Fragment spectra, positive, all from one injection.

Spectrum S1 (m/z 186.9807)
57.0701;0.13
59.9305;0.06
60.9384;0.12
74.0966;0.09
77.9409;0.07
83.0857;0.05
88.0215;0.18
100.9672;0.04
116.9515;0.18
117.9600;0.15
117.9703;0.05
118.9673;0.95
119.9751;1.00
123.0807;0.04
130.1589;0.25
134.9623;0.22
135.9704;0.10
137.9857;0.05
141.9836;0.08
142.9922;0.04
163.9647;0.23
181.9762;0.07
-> Likely inorganic or metal-containing ion. RT = 446 s

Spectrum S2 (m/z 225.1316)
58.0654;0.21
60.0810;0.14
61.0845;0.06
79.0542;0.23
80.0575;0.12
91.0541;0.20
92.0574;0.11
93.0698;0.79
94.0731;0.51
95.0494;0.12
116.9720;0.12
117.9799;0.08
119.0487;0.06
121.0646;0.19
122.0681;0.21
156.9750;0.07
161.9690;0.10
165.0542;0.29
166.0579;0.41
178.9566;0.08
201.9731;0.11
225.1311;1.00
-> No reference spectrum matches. No confident formula. Neutral losses: C3H9N to 166.0579. Small ions: 121.0646 C8H9O+, 95.0494 C6H7O+, 93.0698 C7H9+, 91.0541 C7H7+, 79.0542 C6H7+, 60.0810 C3H10N+, 58.0654 C3H8N+. RT = 447 s

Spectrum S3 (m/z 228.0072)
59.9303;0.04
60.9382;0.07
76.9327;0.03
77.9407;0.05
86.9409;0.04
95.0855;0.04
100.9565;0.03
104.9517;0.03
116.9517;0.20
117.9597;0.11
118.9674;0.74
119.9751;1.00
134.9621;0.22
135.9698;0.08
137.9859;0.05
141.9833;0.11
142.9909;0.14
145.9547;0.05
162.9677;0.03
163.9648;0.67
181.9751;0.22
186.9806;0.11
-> Likely inorganic or metal-containing ion. RT = 448 s

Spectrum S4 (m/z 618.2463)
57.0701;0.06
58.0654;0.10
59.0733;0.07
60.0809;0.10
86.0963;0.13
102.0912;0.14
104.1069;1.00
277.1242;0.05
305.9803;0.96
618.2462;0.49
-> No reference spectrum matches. No confident formula. Small ions: 104.1069 C5H14NO+, 102.0912 C5H12NO+, 86.0963 C5H12N+, 60.0809 C3H10N+, 58.0654 C3H8N+, 57.0701 C4H9+. RT = 449 s

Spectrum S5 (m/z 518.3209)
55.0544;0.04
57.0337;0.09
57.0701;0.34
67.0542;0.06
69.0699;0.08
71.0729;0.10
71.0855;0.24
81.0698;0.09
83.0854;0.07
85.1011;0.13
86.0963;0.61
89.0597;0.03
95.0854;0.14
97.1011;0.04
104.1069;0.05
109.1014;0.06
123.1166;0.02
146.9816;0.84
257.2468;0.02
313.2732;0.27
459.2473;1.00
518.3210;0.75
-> Probably LPC 16:0, C24H50NO7P, as [M+Na]+. RT = 449 s.
Fragment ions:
518.3210 C24H50NNaO7P+ (precursor)
459.2473 C21H41NaO7P+ (C3H9N lost)
313.2732 C19H37O3+
146.9816 C2H5NaO4P+
109.1014 C8H13+
104.1069 C5H14NO+
95.0854 C7H11+
86.0963 C5H12N+
85.1011 C6H13+
83.0854 C6H11+
81.0698 C6H9+
71.0855 C5H11+
69.0699 C5H9+
67.0542 C5H7+
57.0701 C4H9+
57.0337 C3H5O+
55.0544 C4H7+

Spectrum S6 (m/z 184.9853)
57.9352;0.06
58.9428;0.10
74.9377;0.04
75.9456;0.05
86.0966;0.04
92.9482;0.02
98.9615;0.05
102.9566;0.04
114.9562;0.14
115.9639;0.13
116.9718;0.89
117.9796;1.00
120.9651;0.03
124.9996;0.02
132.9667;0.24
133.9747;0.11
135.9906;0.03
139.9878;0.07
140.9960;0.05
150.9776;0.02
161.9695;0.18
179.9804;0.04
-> Likely inorganic or metal-containing ion. RT = 449 s

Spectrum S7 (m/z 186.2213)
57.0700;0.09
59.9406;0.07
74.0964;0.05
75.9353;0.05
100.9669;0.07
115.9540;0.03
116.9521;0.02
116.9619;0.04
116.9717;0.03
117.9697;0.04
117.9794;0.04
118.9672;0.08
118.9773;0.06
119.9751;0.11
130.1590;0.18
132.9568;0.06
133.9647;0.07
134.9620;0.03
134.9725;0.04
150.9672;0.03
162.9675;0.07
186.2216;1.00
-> The ion is C12H28N+. RT = 451 s

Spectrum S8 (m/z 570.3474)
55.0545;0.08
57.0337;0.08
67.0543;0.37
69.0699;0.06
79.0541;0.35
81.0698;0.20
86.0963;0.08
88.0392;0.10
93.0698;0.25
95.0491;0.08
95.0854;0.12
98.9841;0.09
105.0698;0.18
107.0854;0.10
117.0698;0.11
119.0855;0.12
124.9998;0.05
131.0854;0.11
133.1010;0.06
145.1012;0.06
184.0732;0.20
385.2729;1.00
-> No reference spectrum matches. No confident formula. Small ions: 145.1012 C11H13+, 133.1010 C10H13+, 131.0854 C10H11+, 119.0855 C9H11+, 117.0698 C9H9+, 107.0854 C8H11+, 105.0698 C8H9+, 95.0854 C7H11+, 95.0491 C6H7O+, 93.0698 C7H9+, 88.0392 C3H6NO2+, 86.0963 C5H12N+, 81.0698 C6H9+, 79.0541 C6H7+, 69.0699 C5H9+, 67.0543 C5H7+, 57.0337 C3H5O+, 55.0545 C4H7+. RT = 453 s

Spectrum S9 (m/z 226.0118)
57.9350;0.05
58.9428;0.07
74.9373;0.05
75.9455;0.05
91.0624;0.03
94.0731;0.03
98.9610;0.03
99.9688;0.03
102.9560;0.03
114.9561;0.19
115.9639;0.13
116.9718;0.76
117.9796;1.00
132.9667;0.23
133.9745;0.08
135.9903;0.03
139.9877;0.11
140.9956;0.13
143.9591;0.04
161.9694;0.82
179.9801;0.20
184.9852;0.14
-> Likely inorganic or metal-containing ion. RT = 453 s

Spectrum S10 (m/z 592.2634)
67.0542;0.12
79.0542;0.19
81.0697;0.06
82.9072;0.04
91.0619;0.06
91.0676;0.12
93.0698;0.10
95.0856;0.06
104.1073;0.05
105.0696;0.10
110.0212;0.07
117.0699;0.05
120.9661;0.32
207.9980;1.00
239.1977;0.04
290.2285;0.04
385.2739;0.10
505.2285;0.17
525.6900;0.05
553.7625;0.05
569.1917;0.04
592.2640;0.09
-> Probably LPS 22:6, C28H44NO9P, as [M+Na]+. RT = 455 s.
Fragment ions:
592.2640 C28H44NNaO9P+ (precursor)
385.2739 C25H37O3+
239.1977 C13H28NaO2+
207.9980 C3H8NNaO6P+
117.0699 C9H9+
110.0212 C3H5NNaO2+
105.0696 C8H9+
104.1073 C5H14NO+
95.0856 C7H11+
93.0698 C7H9+
81.0697 C6H9+
79.0542 C6H7+
67.0542 C5H7+

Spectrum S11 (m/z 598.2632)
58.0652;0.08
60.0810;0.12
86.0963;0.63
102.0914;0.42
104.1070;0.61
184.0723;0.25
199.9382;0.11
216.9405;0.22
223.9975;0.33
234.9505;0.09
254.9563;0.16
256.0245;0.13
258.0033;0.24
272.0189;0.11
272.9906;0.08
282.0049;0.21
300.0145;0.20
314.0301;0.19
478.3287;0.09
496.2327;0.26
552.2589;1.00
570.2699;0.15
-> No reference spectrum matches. No confident formula. Neutral losses: CO to 570.2699, CH2O2 to 552.2589. Small ions: 104.1070 C5H14NO+, 102.0914 C5H12NO+, 86.0963 C5H12N+, 60.0810 C3H10N+, 58.0652 C3H8N+. RT = 456 s

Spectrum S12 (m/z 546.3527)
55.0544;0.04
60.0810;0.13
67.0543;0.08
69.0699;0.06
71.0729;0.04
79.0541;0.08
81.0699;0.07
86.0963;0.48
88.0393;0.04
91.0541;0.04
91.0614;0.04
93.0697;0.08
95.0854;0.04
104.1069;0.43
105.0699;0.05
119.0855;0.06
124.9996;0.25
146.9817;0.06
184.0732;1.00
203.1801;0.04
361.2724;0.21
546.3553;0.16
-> Tentatively the lipid LPC 20:3 (C28H52NO7P, [M+H]+). RT = 457 s.
Fragment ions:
546.3553 C28H53NO7P+ (precursor)
361.2724 C23H37O3+
184.0732 C5H15NO4P+
124.9996 C2H6O4P+
119.0855 C9H11+
105.0699 C8H9+
104.1069 C5H14NO+
93.0697 C7H9+
86.0963 C5H12N+
81.0699 C6H9+
79.0541 C6H7+
69.0699 C5H9+
67.0543 C5H7+
60.0810 C3H10N+
55.0544 C4H7+

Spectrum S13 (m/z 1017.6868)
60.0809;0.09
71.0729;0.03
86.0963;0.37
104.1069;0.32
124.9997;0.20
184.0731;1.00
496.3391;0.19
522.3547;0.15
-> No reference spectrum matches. No confident formula. Small ions: 104.1069 C5H14NO+, 86.0963 C5H12N+, 60.0809 C3H10N+. RT = 458 s

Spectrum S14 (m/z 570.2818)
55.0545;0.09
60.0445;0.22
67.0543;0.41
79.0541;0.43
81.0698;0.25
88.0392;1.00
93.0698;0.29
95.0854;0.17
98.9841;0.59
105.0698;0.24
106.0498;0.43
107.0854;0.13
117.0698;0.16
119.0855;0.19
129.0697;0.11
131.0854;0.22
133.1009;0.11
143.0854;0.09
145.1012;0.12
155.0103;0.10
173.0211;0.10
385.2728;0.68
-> Tentatively the lipid LPS 22:6 (C28H44NO9P, [M+H]+). RT = 464 s.
Fragment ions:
385.2728 C25H37O3+
173.0211 C3H10O6P+
155.0103 C3H8O5P+
145.1012 C11H13+
143.0854 C11H11+
133.1009 C10H13+
131.0854 C10H11+
129.0697 C10H9+
119.0855 C9H11+
117.0698 C9H9+
107.0854 C8H11+
106.0498 C3H8NO3+
105.0698 C8H9+
98.9841 H4O4P+
95.0854 C7H11+
93.0698 C7H9+
88.0392 C3H6NO2+
81.0698 C6H9+
79.0541 C6H7+
67.0543 C5H7+
60.0445 C2H6NO+
55.0545 C4H7+

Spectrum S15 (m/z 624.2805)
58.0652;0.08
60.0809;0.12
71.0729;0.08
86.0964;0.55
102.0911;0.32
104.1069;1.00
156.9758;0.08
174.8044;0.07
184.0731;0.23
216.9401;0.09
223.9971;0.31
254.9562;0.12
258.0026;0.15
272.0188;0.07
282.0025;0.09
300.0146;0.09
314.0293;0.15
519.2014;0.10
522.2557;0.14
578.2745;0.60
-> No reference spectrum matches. No confident formula. Neutral losses: CH2O2 to 578.2745. Small ions: 104.1069 C5H14NO+, 102.0911 C5H12NO+, 86.0964 C5H12N+, 60.0809 C3H10N+, 58.0652 C3H8N+. RT = 464 s

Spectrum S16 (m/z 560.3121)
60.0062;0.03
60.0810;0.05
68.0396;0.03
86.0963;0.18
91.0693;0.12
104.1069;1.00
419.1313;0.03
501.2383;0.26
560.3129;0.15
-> Probably LPC 18:1, C26H52NO7P, as [M+K]+. RT = 465 s.
Fragment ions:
560.3129 C26H52KNO7P+ (precursor)
501.2383 C23H43KO7P+ (C3H9N lost)
104.1069 C5H14NO+
86.0963 C5H12N+
60.0810 C3H10N+

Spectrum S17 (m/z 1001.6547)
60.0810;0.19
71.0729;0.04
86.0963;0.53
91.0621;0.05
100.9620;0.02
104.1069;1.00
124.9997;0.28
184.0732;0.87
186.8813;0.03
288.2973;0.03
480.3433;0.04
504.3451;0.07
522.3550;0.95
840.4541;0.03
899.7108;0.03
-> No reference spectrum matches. No confident formula. Small ions: 104.1069 C5H14NO+, 86.0963 C5H12N+, 60.0810 C3H10N+. RT = 466 s

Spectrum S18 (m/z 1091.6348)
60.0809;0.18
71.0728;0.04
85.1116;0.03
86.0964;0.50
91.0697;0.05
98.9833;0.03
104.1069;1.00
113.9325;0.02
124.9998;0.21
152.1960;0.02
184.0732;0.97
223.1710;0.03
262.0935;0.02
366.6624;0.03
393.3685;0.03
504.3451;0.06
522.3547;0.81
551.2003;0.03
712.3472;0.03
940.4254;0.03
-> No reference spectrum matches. No confident formula. Small ions: 104.1069 C5H14NO+, 86.0964 C5H12N+, 60.0809 C3H10N+. RT = 466 s

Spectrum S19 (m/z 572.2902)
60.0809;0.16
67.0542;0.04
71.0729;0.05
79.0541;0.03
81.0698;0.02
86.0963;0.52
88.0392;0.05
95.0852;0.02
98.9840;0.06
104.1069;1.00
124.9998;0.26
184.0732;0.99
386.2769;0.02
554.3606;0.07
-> Tentative composition C28H45NO9P+. The selected precursor is its M+2 isotope peak. RT = 468 s

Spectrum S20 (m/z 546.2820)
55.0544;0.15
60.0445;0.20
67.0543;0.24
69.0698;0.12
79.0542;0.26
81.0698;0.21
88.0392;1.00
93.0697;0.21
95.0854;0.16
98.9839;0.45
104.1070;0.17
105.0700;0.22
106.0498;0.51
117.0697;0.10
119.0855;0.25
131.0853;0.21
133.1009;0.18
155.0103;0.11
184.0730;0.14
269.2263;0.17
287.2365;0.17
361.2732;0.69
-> Tentatively the lipid LPS 20:4 (C26H44NO9P, [M+H]+). RT = 469 s.
Fragment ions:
361.2732 C23H37O3+
287.2365 C20H31O+
269.2263 C20H29+
184.0730 C5H15NO4P+
155.0103 C3H8O5P+
133.1009 C10H13+
131.0853 C10H11+
119.0855 C9H11+
117.0697 C9H9+
106.0498 C3H8NO3+
105.0700 C8H9+
104.1070 C5H14NO+
98.9839 H4O4P+
95.0854 C7H11+
93.0697 C7H9+
88.0392 C3H6NO2+
81.0698 C6H9+
79.0542 C6H7+
69.0698 C5H9+
67.0543 C5H7+
60.0445 C2H6NO+
55.0544 C4H7+

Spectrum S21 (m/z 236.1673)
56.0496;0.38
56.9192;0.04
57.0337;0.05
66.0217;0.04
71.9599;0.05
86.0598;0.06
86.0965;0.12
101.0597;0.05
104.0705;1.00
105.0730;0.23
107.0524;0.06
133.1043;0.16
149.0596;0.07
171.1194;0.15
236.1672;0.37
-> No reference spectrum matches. Formula candidates: C11H26NO2S+ 0.67. Top candidate: [M+H]+ of C11H25NO2S. Assuming C11H26NO2S+: assigned ions: 171.1194 C10H19S+, 133.1043 C7H17S+, 107.0524 C4H11OS+, 104.0705 C4H10NO2+, 101.0597 C5H9O2+, 86.0965 C5H12N+, 86.0598 C4H8NO+, 57.0337 C3H5O+, 56.0496 C3H6N+. RT = 470 s

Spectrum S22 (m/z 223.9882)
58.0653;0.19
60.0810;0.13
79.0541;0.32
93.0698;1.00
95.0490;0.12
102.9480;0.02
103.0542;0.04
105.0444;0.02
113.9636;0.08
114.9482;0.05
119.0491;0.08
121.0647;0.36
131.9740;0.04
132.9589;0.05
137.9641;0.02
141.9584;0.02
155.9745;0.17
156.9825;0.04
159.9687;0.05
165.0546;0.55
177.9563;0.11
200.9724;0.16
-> Likely inorganic or metal-containing ion. A better scan would help confirm this. RT = 471 s

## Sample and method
Organism: Mus musculus
Instrument: Q Exactive
Study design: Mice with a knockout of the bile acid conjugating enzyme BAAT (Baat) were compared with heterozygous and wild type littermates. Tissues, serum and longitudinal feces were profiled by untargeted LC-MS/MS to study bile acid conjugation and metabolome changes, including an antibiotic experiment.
This injection: extract: 70% methanol; material: feces; genotype: wild type
Study: BAAT knockout mouse metabolome
